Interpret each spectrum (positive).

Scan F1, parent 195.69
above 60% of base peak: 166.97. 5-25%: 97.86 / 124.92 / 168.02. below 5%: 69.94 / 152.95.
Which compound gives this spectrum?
Reads as inorganic or metal-containing ion.

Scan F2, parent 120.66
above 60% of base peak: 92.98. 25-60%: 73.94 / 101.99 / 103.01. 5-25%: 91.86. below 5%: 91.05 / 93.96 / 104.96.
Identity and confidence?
Reads as inorganic or metal-containing ion.

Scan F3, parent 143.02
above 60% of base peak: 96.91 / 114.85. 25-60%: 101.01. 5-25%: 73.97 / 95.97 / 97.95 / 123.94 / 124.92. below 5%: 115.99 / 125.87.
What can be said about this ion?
Reads as inorganic or metal-containing ion.

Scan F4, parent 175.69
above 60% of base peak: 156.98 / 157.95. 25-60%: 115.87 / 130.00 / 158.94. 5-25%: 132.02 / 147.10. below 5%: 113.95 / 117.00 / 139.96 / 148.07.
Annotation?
Reads as inorganic or metal-containing ion.

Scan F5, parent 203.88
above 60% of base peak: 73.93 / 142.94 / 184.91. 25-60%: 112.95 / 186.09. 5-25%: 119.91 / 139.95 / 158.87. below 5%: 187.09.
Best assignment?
Reads as inorganic or metal-containing ion.

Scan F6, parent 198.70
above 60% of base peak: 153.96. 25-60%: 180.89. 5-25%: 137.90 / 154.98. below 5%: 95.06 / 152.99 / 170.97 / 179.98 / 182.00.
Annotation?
Reads as inorganic or metal-containing ion.

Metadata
Source: Streptomyces coelicolor
Mass spectrometer: LTQ FT
Preparation in this study: nanoDESI-MS directly from colonies on agar; polar and non-polar extraction solvents; LTQ FT instrument.
Study design: Streptomyces coelicolor colonies on agar were analysed by nanoDESI-MS to test the effect of an actinobacterial signaling metabolite (HYM) compared with untreated controls. Colonies were sampled over several days in polar and non-polar modes.
Treatment: HYM signaling metabolite
Material: colony on agar
Method: nanoDESI-MS polar
Time: day 5
Project: Streptomyces coelicolor vs. bacterial signaling molecules
